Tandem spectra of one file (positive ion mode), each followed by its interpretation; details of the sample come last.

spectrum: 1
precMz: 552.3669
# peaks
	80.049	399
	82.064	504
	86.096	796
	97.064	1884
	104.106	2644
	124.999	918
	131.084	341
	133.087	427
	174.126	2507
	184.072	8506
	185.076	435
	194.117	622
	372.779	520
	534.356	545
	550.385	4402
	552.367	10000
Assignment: By mass alone: 104.106 C5H14NO+, 86.096 C5H12N+, 82.064 C5H8N+. It comes off at 12.5 min.

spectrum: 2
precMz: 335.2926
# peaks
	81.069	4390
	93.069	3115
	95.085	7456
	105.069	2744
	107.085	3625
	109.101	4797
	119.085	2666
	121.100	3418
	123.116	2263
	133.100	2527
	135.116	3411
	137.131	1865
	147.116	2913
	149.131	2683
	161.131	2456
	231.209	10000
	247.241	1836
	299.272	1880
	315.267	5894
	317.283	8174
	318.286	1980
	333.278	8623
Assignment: Likely formula C22H38O2 ([M+H]+, ion C22H39O2+). Confidence 0.71. It comes off at 12.6 min.
Assigned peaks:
  317.283 = C22H37O+ (H2O lost)
  299.272 = C22H35+ (2 H2O lost)
  247.241 = C18H31+ (C4H8O2 lost)
  231.209 = C17H27+
  161.131 = C12H17+
  149.131 = C11H17+
  147.116 = C11H15+
  137.131 = C10H17+
  135.116 = C10H15+
  133.100 = C10H13+
  123.116 = C9H15+
  121.100 = C9H13+
  119.085 = C9H11+
  109.101 = C8H13+
  107.085 = C8H11+
  105.069 = C8H9+
  95.085 = C7H11+
  93.069 = C7H9+
  81.069 = C6H9+

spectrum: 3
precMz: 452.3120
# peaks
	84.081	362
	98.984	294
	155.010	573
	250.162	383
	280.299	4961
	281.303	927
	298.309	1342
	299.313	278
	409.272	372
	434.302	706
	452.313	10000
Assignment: A weak lead: LPE O-17:1, C22H46NO6P, [M+H]+. Confidence 0.63. It comes off at 11.4 min.
Assigned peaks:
  452.313 = C22H47NO6P+ precursor
  434.302 = C22H45NO5P+ (H2O lost)
  409.272 = C20H42O6P+ (C2H5N lost)
  298.309 = C19H40NO+
  280.299 = C19H38N+
  155.010 = C3H8O5P+
  98.984 = H4O4P+
  84.081 = C5H10N+

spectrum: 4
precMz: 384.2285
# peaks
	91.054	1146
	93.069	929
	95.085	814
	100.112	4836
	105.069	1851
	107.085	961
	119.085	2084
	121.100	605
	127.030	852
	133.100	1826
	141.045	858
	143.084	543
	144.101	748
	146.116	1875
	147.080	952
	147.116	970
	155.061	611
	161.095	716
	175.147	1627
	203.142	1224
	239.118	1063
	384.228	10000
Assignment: Candidate ion formulas, none certain: C22H30N3O3+ (96% of fragment height); C20H35NO4P+ (100% of fragment height). The first would be C22H29N3O3 as [M+H]+. Under C22H30N3O3+: main product ions: 239.118 C15H15N2O+, 203.142 C14H19O+, 175.147 C13H19+, 161.095 C11H13O+, 155.061 C10H7N2+, 147.116 C11H15+, 147.080 C10H11O+, 146.116 C7H16NO2+, 144.101 C7H14NO2+, 143.084 C11H11+, 141.045 C9H5N2+, 133.100 C10H13+, 121.100 C9H13+, 119.085 C9H11+, 107.085 C8H11+, 105.069 C8H9+, 100.112 C6H14N+, 95.085 C7H11+, 93.069 C7H9+, 91.054 C7H7+. It comes off at 12.8 min.

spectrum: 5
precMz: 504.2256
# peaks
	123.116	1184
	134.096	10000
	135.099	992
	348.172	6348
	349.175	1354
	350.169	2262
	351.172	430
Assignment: By mass alone: 134.096 C9H12N+, 123.116 C9H15+. It comes off at 11.8 min.

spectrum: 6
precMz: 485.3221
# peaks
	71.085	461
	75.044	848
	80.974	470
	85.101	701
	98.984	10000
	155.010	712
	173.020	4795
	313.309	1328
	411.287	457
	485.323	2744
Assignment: A weak lead: LPG O-17:0, C23H49O8P, [M+H]+. Confidence 0.61. It comes off at 11.0 min.
Assigned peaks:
  485.323 = C23H50O8P+ precursor
  411.287 = C20H44O6P+ (C3H6O2 lost)
  313.309 = C20H41O2+
  173.020 = C3H10O6P+
  155.010 = C3H8O5P+
  98.984 = H4O4P+
  85.101 = C6H13+
  80.974 = H2O3P+
  75.044 = C3H7O2+
  71.085 = C5H11+

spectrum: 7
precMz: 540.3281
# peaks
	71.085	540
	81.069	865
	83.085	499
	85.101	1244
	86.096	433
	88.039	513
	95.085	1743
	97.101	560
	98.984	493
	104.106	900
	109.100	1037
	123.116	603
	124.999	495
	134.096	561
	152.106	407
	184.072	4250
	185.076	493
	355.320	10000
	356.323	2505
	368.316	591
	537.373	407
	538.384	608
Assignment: A weak lead: LPS 19:0, C25H50NO9P, [M+H]+. Confidence 0.64. It comes off at 12.0 min.
Assigned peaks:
  368.316 = C22H42NO3+
  355.320 = C22H43O3+
  184.072 = C5H15NO4P+
  152.106 = C9H14NO+
  134.096 = C9H12N+
  124.999 = C2H6O4P+
  123.116 = C9H15+
  109.100 = C8H13+
  104.106 = C5H14NO+
  98.984 = H4O4P+
  97.101 = C7H13+
  95.085 = C7H11+
  88.039 = C3H6NO2+
  86.096 = C5H12N+
  85.101 = C6H13+
  83.085 = C6H11+
  81.069 = C6H9+
  71.085 = C5H11+

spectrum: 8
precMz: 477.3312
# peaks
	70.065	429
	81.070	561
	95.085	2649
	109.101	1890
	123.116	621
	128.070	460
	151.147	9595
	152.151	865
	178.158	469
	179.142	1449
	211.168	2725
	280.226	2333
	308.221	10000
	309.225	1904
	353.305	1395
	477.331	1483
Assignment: Candidate ion formulas, none certain: C27H45N2O5+ (85% of fragment height). By mass alone: 151.147 C11H19+, 123.116 C9H15+, 109.101 C8H13+, 95.085 C7H11+, 81.070 C6H9+. It comes off at 11.1 min.

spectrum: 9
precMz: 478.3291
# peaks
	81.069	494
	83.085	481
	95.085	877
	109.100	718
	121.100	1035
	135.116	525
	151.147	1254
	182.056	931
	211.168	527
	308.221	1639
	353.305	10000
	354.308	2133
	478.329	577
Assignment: Best ion formula, uncertain: C24H49NO6P+. This spectrum alone may not be enough to confirm it. Confidence 0.61. It comes off at 11.3 min.
Assigned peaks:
  478.329 = C24H49NO6P+ precursor
  353.305 = C22H41O3+
  211.168 = C13H23O2+
  182.056 = C5H13NO4P+
  151.147 = C11H19+
  135.116 = C10H15+
  121.100 = C9H13+
  109.100 = C8H13+
  95.085 = C7H11+
  83.085 = C6H11+
  81.069 = C6H9+

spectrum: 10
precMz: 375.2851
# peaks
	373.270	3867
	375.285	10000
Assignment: Best ion formula, uncertain: C22H40NaO3+. It comes off at 12.6 min.

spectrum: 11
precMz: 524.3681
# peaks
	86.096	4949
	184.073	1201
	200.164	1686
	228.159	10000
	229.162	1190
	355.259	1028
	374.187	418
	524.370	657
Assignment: Best ion formula, uncertain: C26H55NO7P+. Class: Glycerophospholipids. This scan alone may not settle the call. Confidence 0.89. It comes off at 11.2 min.
Assigned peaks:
  524.370 = C26H55NO7P+ precursor
  355.259 = C17H40O5P+
  228.159 = C12H22NO3+
  200.164 = C11H22NO2+
  184.073 = C5H15NO4P+
  86.096 = C5H12N+

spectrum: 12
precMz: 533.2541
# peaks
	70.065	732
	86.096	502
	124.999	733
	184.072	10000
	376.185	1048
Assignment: By mass alone: 86.096 C5H12N+, 70.065 C4H8N+. It comes off at 11.0 min.

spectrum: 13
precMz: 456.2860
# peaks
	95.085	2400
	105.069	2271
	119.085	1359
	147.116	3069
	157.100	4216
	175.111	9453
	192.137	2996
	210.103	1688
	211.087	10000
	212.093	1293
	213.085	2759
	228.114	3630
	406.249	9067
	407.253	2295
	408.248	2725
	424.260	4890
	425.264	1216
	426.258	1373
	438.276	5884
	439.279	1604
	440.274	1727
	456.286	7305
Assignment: Mass differences fit H2O to 438.276, CH4O to 424.260. By mass alone: 157.100 C12H13+, 147.116 C11H15+, 119.085 C9H11+, 105.069 C8H9+, 95.085 C7H11+. It comes off at 12.2 min.

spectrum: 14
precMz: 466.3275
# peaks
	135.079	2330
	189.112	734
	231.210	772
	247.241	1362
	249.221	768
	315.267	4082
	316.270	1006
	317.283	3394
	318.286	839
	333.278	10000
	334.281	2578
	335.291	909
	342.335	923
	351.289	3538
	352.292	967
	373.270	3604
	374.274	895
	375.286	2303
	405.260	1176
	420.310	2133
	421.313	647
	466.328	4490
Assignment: Likely formula C23H48NO6P ([M+H]+, ion C23H49NO6P+). Class: Glycerophospholipids. This scan alone may not settle the call. Confidence 0.82. It comes off at 12.5 min.
Assigned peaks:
  466.328 = C23H49NO6P+ precursor
  351.289 = C22H39O3+
  342.335 = C21H44NO2+
  335.291 = C22H39O2+
  333.278 = C22H37O2+
  317.283 = C22H37O+
  315.267 = C22H35O+
  249.221 = C17H29O+
  247.241 = C18H31+
  231.210 = C17H27+
  135.079 = C9H11O+

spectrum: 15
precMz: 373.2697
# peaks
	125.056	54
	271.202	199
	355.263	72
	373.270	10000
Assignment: Best ion formula, uncertain: C22H38NaO3+. This scan alone may not settle the call. Confidence 0.79. It comes off at 12.6 min.
Assigned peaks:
  373.270 = C22H38NaO3+ precursor
  271.202 = C17H28NaO+
  125.056 = C5H10NaO2+

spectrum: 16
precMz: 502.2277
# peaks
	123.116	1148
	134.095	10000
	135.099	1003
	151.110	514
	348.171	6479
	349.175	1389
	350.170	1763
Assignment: By mass alone: 134.095 C9H12N+, 123.116 C9H15+. It comes off at 11.9 min.

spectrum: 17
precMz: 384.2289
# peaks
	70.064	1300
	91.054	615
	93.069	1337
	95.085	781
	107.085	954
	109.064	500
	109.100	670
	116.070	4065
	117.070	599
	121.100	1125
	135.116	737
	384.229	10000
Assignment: Candidate ion formulas, none certain: C20H35NO4P+ (100% of fragment height); C22H30N3O3+ (100% of fragment height). By mass alone: 135.116 C10H15+, 121.100 C9H13+, 117.070 C9H9+, 116.070 C5H10NO2+, 109.100 C8H13+, 107.085 C8H11+, 95.085 C7H11+, 93.069 C7H9+, 91.054 C7H7+, 70.064 C4H8N+. It comes off at 11.6 min.

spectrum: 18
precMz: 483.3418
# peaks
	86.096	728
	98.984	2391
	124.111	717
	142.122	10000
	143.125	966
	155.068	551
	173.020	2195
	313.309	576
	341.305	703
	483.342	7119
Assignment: By mass alone: 124.111 C8H14N+, 86.096 C5H12N+. It comes off at 11.4 min.

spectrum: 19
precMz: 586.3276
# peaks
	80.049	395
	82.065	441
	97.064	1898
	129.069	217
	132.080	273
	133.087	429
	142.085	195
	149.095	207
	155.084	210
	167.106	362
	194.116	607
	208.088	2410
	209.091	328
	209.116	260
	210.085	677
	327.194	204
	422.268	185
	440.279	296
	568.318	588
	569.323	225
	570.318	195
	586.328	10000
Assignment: Candidate ion formulas, none certain: C35H44N3O5+ (90% of fragment height); C25H53N3O8PS+ (97% of fragment height). Mass differences fit H2O to 568.318. By mass alone: 155.084 C12H11+, 132.080 C9H10N+, 129.069 C10H9+, 82.065 C5H8N+, 80.049 C5H6N+. It comes off at 12.6 min.

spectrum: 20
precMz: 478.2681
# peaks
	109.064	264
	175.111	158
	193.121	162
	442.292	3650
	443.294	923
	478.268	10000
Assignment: Likely formula C25H42ClNO4 ([M+Na]+, ion C25H42ClNNaO4+). This scan alone may not settle the call. Confidence 0.82. It comes off at 12.2 min.
Assigned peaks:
  478.268 = C25H42ClNNaO4+ precursor
  442.292 = C25H41NNaO4+ (HCl lost)
  193.121 = C12H17O2+
  175.111 = C12H15O+
  109.064 = C7H9O+

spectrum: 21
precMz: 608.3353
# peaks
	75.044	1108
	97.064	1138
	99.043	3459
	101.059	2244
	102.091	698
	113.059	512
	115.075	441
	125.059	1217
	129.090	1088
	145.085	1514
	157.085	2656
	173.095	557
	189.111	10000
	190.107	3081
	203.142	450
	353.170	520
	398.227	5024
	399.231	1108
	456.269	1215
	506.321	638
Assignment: Candidate ion formulas, none certain: C32H51NO8P+ (100% of fragment height). By mass alone: 75.044 C3H7O2+. It comes off at 11.0 min.

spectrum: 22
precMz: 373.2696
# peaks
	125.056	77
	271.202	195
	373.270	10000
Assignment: Best ion formula, uncertain: C22H38NaO3+. Confidence 0.81. It comes off at 12.6 min.
Assigned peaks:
  373.270 = C22H38NaO3+ precursor
  271.202 = C17H28NaO+
  125.056 = C5H10NaO2+

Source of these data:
Source: Discodermia (sponge)
Preparation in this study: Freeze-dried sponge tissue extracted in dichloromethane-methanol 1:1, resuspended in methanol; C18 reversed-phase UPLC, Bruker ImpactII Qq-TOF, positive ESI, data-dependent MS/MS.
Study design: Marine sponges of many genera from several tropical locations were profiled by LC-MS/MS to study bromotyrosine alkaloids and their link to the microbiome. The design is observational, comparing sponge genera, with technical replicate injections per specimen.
Setting: Solomon Islands
Material: frozen sponge tissue
Method: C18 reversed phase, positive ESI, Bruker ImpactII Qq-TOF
Extract: dichloromethane-methanol (1:1)
Dataset: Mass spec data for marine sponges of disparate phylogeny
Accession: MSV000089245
